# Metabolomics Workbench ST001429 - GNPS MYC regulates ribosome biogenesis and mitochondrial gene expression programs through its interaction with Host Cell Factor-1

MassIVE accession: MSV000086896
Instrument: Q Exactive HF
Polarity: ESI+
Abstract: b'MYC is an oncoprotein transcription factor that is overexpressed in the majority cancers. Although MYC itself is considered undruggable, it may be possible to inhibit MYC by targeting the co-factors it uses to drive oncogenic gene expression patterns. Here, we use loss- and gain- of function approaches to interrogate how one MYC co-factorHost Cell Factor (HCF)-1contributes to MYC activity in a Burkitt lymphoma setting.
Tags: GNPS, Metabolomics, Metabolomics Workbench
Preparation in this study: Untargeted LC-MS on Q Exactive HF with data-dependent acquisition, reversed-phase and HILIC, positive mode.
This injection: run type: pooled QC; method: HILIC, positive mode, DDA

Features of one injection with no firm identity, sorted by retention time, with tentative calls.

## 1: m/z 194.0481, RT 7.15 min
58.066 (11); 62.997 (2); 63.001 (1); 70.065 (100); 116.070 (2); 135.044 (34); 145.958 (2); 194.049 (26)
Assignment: By mass alone: 70.065 C4H8N+, 58.066 C3H8N+. Often a marker: 70.065 (proline immonium); isomers are possible. No confident formula. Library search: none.

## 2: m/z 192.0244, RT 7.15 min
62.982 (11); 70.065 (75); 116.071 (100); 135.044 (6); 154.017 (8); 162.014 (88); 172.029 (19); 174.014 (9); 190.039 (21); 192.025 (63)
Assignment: Losses from the precursor: CH2O to 162.014, C5H7NO3 to 62.982. Formula candidates: C6H11NO2PS+, score 0.29. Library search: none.

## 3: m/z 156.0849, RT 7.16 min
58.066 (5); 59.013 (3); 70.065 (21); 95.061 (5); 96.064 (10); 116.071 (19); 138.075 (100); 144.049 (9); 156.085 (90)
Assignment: Ion formula C7H11N2O2+; adduct and structure open. The selected precursor is its M+1 isotope peak.

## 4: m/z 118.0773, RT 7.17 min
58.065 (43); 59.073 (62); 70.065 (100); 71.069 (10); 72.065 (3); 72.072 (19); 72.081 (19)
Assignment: Losses from the precursor: CH2O2 to 72.072. No confident formula. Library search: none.

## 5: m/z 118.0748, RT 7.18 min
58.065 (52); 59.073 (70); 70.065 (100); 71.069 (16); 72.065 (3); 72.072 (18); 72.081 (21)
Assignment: By mass alone: 72.081 C4H10N+, 70.065 C4H8N+, 58.065 C3H8N+. Often a marker: 70.065 (proline immonium); isomers are possible. No confident formula. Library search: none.

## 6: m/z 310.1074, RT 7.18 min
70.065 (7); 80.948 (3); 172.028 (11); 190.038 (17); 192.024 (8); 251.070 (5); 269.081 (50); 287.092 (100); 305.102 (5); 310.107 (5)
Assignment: Reads as metal adduct ion.

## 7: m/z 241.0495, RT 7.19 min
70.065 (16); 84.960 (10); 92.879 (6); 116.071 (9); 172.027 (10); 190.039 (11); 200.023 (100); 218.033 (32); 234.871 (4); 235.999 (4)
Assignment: By mass alone: 116.071 C5H10NO2+, 70.065 C4H8N+. Often a marker: 70.065 (proline immonium); isomers are possible. No confident formula. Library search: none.

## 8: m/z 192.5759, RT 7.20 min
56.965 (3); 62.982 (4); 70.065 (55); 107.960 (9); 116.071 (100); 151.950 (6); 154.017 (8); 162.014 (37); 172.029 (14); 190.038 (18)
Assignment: No confident formula. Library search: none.

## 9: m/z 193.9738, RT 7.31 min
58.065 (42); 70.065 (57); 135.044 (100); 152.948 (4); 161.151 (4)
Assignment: No confident formula. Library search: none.

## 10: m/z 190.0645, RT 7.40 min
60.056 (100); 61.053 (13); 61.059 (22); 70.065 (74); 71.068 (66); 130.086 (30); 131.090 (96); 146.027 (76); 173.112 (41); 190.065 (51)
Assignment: By mass alone: 130.086 C6H12NO2+, 70.065 C4H8N+. Often a marker: 70.065 (proline immonium); isomers are possible. No confident formula. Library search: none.

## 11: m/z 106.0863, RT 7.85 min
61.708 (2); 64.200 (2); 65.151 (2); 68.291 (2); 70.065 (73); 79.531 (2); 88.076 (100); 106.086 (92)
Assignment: [M+H]+ of C4H11NO2: Diethanolamine, OCCNCCO.
Peaks:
106.086 C4H12NO2+ (precursor)
88.076 C4H10NO+ loss of H2O
70.065 C4H8N+ loss of 2 H2O
Ranked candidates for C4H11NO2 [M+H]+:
Diethanolamine, OCCNCCO, p=95%
other, p=5%

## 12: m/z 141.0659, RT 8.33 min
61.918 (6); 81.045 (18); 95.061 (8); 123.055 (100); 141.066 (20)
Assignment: [M+H]+ of C6H8N2O2; best candidate, uncertain: imidazole propionate, O=C(O)CCc1c[nH]cn1.
Peaks:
141.066 C6H9N2O2+ (precursor)
123.055 C6H7N2O+ loss of H2O
95.061 C5H7N2+ loss of CH2O2
81.045 C4H5N2+ loss of C2H4O2
Ranked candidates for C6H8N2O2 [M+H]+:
imidazole propionate, O=C(O)CCc1c[nH]cn1, p=53%
2-(1,2-dihydropyrazin-2-yl)acetic acid, O=C(O)CC1C=NC=CN1, p=5%
other, p=42%

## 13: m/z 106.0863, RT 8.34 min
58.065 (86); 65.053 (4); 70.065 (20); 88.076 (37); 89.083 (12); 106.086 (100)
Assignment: [M+H]+ of C4H11NO2, probably Diethanolamine, OCCNCCO.
Peaks:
106.086 C4H12NO2+ (precursor)
88.076 C4H10NO+ loss of H2O
70.065 C4H8N+ loss of 2 H2O
58.065 C3H8N+ loss of CH4O2
Ranked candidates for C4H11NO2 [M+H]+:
Diethanolamine, OCCNCCO, p=78%
other, p=22%

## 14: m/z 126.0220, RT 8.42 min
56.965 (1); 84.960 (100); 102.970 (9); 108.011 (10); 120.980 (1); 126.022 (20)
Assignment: [M+H]+ of C2H7NO3S: Taurine, NCCS(=O)(=O)O. Some main peaks are unassigned, so the spectrum may be mixed.

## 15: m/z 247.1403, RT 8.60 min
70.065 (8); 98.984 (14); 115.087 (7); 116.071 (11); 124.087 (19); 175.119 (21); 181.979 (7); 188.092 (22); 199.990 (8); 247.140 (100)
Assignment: Ion C9H19N4O4+, likely [M+H]+ of C9H18N4O4; structure open.
Peaks:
247.140 C9H19N4O4+ (precursor)
188.092 C8H14NO4+ loss of CH5N3
175.119 C6H15N4O2+ loss of C3H4O2
124.087 C6H10N3+
116.071 C5H10NO2+
115.087 C5H11N2O+
70.065 C4H8N+
Ranked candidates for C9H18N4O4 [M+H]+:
CC(O)C(=O)NC(CCCNC(=N)N)C(=O)O (in silico), p=17%
other, p=83%
